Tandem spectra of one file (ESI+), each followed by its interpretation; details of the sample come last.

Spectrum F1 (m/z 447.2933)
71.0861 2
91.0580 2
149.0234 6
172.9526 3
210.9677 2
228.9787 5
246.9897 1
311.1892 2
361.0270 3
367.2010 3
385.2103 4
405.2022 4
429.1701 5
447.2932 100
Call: The ion is C21H44NaO8+. This ion alone may not settle the call. Retention time: 18.8 min.

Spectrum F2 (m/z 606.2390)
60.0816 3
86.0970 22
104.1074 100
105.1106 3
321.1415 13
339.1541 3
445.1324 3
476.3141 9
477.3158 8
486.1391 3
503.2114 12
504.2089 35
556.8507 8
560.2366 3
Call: By mass alone: 104.1074 C5H14NO+, 86.0970 C5H12N+. Retention time: 18.8 min.

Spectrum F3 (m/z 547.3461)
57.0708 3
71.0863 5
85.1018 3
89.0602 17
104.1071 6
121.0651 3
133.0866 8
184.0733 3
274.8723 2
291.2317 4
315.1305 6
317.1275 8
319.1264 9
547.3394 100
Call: By mass alone: 133.0866 C6H13O3+, 121.0651 C8H9O+, 104.1071 C5H14NO+, 89.0602 C4H9O2+, 85.1018 C6H13+, 71.0863 C5H11+. Retention time: 18.8 min.

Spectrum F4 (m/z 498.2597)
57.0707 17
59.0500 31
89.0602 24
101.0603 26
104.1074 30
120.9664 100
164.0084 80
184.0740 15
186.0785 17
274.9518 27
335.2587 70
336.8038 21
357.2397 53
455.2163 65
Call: The ion is C23H42NNaO7P+. Likely class: Glycerophospholipids. Retention time: 18.8 min.
Peak assignments: 57.0707 C4H9+; 59.0500 C3H7O+; 89.0602 C4H9O2+; 101.0603 C5H9O2+; 104.1074 C5H14NO+; 164.0084 C2H8NNaO4P+; 335.2587 C21H35O3+

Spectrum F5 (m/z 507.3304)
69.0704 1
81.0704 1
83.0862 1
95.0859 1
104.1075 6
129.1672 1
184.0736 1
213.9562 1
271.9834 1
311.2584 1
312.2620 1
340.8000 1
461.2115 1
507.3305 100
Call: The ion is C27H48NaO7+. This ion alone may not settle the call. Retention time: 18.8 min.

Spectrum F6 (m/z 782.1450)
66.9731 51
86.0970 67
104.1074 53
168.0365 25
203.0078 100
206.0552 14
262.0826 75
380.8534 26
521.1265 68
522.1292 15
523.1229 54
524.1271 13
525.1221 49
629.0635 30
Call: By mass alone: 104.1074 C5H14NO+, 86.0970 C5H12N+. Retention time: 18.8 min.

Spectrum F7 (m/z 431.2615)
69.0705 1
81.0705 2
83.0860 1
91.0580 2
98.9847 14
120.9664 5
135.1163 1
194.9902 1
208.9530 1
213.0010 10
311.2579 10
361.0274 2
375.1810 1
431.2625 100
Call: Best ion formula, uncertain: C20H40NaO8+. This ion alone may not settle the call. Retention time: 18.8 min.
Peak assignments: 69.0705 C5H9+; 81.0705 C6H9+; 83.0860 C6H11+; 135.1163 C10H15+; 431.2625 C20H40NaO8+ precursor

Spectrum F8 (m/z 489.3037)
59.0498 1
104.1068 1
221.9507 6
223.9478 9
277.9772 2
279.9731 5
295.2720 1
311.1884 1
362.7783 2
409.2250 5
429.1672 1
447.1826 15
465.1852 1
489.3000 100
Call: By mass alone: 104.1068 C5H14NO+, 59.0498 C3H7O+. Retention time: 18.8 min.

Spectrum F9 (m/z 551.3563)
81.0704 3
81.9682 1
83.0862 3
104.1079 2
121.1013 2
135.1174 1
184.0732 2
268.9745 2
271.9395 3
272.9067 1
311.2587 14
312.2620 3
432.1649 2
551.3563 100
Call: Ion C29H52NaO8+, likely [M+Na]+ of C29H52O8; structure open. This ion alone may not settle the call. Retention time: 18.8 min.
Peak assignments: 81.0704 C6H9+; 83.0862 C6H11+; 121.1013 C9H13+; 135.1174 C10H15+; 184.0732 C9H12O4+•; 311.2587 C19H35O3+; 551.3563 C29H52NaO8+ precursor

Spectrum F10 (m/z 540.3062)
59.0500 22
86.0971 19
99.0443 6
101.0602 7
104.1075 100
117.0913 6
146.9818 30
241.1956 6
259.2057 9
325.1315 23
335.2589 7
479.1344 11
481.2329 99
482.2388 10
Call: Tentatively the lipid LPC 18:3 (C26H48NO7P, [M+Na]+). Retention time: 18.8 min.
Peak assignments: 59.0500 C3H7O+; 86.0971 C5H12N+; 99.0443 C5H7O2+; 101.0602 C5H9O2+; 104.1075 C5H14NO+; 117.0913 C6H13O2+; 146.9818 C2H5NaO4P+; 241.1956 C18H25+; 259.2057 C18H27O+; 335.2589 C21H35O3+; 481.2329 C23H39NaO7P+

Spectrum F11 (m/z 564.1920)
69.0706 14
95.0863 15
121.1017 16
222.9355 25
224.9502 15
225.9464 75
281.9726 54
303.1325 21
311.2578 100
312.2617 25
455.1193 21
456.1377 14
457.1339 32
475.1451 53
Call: By mass alone: 121.1017 C9H13+, 95.0863 C7H11+, 69.0706 C5H9+. Retention time: 18.8 min.

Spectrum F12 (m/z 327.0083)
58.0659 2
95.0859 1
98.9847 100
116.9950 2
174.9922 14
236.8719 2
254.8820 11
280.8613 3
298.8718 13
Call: Best ion formula, uncertain: C9H19Cl3O4P+. Retention time: 18.8 min.

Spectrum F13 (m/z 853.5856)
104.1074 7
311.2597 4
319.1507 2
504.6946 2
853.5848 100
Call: Best ion formula, uncertain: C42H86NaO15+. This ion alone may not settle the call. Retention time: 18.8 min.

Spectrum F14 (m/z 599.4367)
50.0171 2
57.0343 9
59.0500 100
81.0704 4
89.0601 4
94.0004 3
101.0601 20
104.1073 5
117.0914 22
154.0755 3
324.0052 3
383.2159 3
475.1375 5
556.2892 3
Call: Tentatively CC(O)COC(C)COC(C)COC(C)COC(C)COCC(C)OCC(C)OCC(C)OCC(C)OCC(C)O or a related isomer (C30H62O11, [M+H]+). Likely class: Organooxygen compounds. Retention time: 18.9 min.
Ranked candidates for C30H62O11 [M+H]+: 30% PPG (10), CC(O)COC(C)COC(C)COC(C)COC(C)COC(C)COC(C)COC(C)COC(C)COC(C)CO; 13% CC(O)COC(C)COC(C)COC(C)COC(C)COCC(C)OCC(C)OCC(C)OCC(C)OCC(C)O; 57% not listed
Peak assignments: 57.0343 C3H5O+; 59.0500 C3H7O+; 89.0601 C4H9O2+; 101.0601 C5H9O2+; 117.0914 C6H13O2+

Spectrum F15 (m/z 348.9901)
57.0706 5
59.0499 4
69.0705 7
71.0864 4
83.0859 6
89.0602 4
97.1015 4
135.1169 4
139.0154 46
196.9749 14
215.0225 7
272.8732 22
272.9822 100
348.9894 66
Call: [M+Na]+ of C9H18Cl3O4P; probably Tris(1-chloro-2-propyl)phosphate, CC(CCl)OP(=O)(OC(C)CCl)OC(C)CCl or a near isomer. Likely class: Organic phosphoric acids and derivatives. Retention time: 18.9 min.
Ranked candidates for C9H18Cl3O4P [M+Na]+: 47% Tris(1-chloro-2-propyl)phosphate, CC(CCl)OP(=O)(OC(C)CCl)OC(C)CCl; 9% Tris(3-chloropropyl) phosphate, O=P(OCCCCl)(OCCCCl)OCCCCl; 6% Tris(2-chloropropyl) phosphate, CC(Cl)COP(=O)(OCC(C)Cl)OCC(C)Cl; 5% bis(1-chloropropan-2-yl) 2-chloropropyl phosphate, CC(Cl)COP(=O)(OC(C)CCl)OC(C)CCl; 33% not listed
Peak assignments: 57.0706 C4H9+; 69.0705 C5H9+; 71.0864 C5H11+; 83.0859 C6H11+; 97.1015 C7H13+; 348.9894 C9H18Cl3NaO4P+ precursor

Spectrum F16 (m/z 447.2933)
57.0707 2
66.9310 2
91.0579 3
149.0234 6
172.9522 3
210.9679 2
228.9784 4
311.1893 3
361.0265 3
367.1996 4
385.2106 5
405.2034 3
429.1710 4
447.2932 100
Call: The ion is C21H44NaO8+. This ion alone may not settle the call. Retention time: 18.9 min.

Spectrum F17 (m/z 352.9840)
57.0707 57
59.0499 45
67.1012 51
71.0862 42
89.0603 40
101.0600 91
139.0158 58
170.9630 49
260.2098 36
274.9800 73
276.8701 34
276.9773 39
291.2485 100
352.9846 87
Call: By mass alone: 101.0600 C5H9O2+, 89.0603 C4H9O2+, 71.0862 C5H11+, 59.0499 C3H7O+. Retention time: 18.9 min.

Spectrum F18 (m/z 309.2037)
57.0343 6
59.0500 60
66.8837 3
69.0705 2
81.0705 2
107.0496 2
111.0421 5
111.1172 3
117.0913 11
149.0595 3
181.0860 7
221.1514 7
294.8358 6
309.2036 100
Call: [M+Na]+ of C16H30O4; best candidate, uncertain: 2,2,4-Trimethyl-1,3-pentadienol diisobutyrate, CC(C)C(=O)OCC(C)(C)C(OC(=O)C(C)C)C(C)C. Retention time: 18.9 min.
Ranked candidates for C16H30O4 [M+Na]+: 51% 2,2,4-Trimethyl-1,3-pentadienol diisobutyrate, CC(C)C(=O)OCC(C)(C)C(OC(=O)C(C)C)C(C)C; 49% not listed
Peak assignments: 57.0343 C3H5O+; 59.0500 C3H7O+; 111.0421 C4H8NaO2+; 111.1172 C8H15+; 117.0913 C6H13O2+; 221.1514 C12H22NaO2+; 309.2036 C16H30NaO4+ precursor

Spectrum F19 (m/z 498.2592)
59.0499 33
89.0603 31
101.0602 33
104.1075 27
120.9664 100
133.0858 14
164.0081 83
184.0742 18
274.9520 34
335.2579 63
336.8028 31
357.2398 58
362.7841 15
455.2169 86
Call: The ion is C23H42NNaO7P+. Likely class: Glycerophospholipids. Retention time: 18.9 min.
Peak assignments: 59.0499 C3H7O+; 89.0603 C4H9O2+; 101.0602 C5H9O2+; 104.1075 C5H14NO+; 133.0858 C6H13O3+; 164.0081 C2H8NNaO4P+; 335.2579 C19H36NaO3+; 455.2169 C21H37NaO7P+

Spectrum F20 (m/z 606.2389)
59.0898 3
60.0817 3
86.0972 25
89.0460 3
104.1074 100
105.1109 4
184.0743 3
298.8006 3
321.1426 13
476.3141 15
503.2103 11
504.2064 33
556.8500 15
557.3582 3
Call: By mass alone: 104.1074 C5H14NO+, 86.0972 C5H12N+. Retention time: 18.9 min.

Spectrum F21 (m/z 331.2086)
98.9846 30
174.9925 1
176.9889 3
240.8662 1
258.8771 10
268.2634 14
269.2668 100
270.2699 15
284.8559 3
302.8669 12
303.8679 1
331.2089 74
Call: The ion is C15H32NaO6+. This ion alone may not settle the call. Some main peaks are unassigned, so the spectrum may be mixed. Retention time: 18.9 min.

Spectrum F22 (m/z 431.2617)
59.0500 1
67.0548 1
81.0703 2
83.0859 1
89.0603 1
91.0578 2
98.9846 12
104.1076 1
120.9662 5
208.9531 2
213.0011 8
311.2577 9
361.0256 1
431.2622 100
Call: Best ion formula, uncertain: C20H40NaO8+. This ion alone may not settle the call. Retention time: 18.9 min.
Peak assignments: 59.0500 C3H7O+; 67.0548 C5H7+; 81.0703 C6H9+; 83.0859 C6H11+; 89.0603 C4H9O2+; 311.2577 C17H36NaO3+; 431.2622 C20H40NaO8+ precursor

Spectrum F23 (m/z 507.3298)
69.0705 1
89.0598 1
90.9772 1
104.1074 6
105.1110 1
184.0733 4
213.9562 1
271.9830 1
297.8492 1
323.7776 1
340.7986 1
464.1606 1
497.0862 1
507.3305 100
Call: By mass alone: 104.1074 C5H14NO+, 89.0598 C4H9O2+, 69.0705 C5H9+. Retention time: 18.9 min.

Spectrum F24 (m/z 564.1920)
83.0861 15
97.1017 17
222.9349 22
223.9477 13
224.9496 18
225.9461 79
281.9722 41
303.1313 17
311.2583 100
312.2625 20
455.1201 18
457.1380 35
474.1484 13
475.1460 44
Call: By mass alone: 97.1017 C7H13+, 83.0861 C6H11+. Retention time: 18.9 min.

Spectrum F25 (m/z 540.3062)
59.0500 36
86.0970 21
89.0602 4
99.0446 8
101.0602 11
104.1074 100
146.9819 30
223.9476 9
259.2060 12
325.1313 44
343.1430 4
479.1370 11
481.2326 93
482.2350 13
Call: Tentatively the lipid LPC 18:3 (C26H48NO7P, [M+Na]+). Retention time: 18.9 min.
Peak assignments: 59.0500 C3H7O+; 86.0970 C5H12N+; 99.0446 C5H7O2+; 101.0602 C5H9O2+; 104.1074 C5H14NO+; 146.9819 C2H5NaO4P+; 259.2060 C18H27O+; 481.2326 C23H39NaO7P+

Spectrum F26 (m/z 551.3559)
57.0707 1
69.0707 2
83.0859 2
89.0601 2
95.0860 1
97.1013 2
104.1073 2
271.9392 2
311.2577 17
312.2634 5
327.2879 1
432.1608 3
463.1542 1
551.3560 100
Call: Ion C29H52NaO8+, likely [M+Na]+ of C29H52O8; structure open. This ion alone may not settle the call. Retention time: 18.9 min.
Peak assignments: 57.0707 C4H9+; 69.0707 C5H9+; 83.0859 C6H11+; 95.0860 C7H11+; 97.1013 C7H13+; 311.2577 C17H36NaO3+; 551.3560 C29H52NaO8+ precursor

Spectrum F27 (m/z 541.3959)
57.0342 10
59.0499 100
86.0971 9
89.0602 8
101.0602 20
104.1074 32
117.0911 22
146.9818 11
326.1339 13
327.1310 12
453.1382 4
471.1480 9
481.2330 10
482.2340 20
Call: Likely PPG (9), CC(O)COC(C)COC(C)COC(C)COC(C)COC(C)COC(C)COC(C)COC(C)CO (C27H56O10, [M+H]+). Likely class: Organooxygen compounds. A better scan would help confirm this. Retention time: 18.9 min.
Ranked candidates for C27H56O10 [M+H]+: 82% PPG (9), CC(O)COC(C)COC(C)COC(C)COC(C)COC(C)COC(C)COC(C)COC(C)CO; 18% not listed
Peak assignments: 57.0342 C3H5O+; 59.0499 C3H7O+; 89.0602 C4H9O2+ from *COC(C)CO; 101.0602 C5H9O2+; 117.0911 C6H13O2+

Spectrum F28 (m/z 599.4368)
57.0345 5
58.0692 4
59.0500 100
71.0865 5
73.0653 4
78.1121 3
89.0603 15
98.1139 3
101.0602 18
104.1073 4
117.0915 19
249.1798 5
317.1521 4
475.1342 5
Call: Tentatively CC(O)COC(C)COC(C)COC(C)COC(C)COCC(C)OCC(C)OCC(C)OCC(C)OCC(C)O or a related isomer (C30H62O11, [M+H]+). Likely class: Organooxygen compounds. Retention time: 18.9 min.
Ranked candidates for C30H62O11 [M+H]+: 30% PPG (10), CC(O)COC(C)COC(C)COC(C)COC(C)COC(C)COC(C)COC(C)COC(C)COC(C)CO; 13% CC(O)COC(C)COC(C)COC(C)COC(C)COCC(C)OCC(C)OCC(C)OCC(C)OCC(C)O; 57% not listed
Peak assignments: 57.0345 C3H5O+; 59.0500 C3H7O+; 71.0865 C5H11+; 89.0603 C4H9O2+; 101.0602 C5H9O2+; 117.0915 C6H13O2+

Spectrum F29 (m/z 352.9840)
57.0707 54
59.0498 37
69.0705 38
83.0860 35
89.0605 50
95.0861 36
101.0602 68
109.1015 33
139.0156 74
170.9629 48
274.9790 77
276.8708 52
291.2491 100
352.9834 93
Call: By mass alone: 109.1015 C8H13+, 101.0602 C5H9O2+, 95.0861 C7H11+, 89.0605 C4H9O2+, 83.0860 C6H11+, 69.0705 C5H9+, 59.0498 C3H7O+. Retention time: 19.0 min.

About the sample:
Sample origin: Bathymodiolus puteoserpentis
Mass spectrometer: Q Exactive
Study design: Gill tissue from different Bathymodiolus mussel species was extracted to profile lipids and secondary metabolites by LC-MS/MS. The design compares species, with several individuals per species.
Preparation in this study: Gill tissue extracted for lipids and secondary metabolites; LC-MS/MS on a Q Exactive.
Material: gill tissue
Study: Bathymodiolus comp
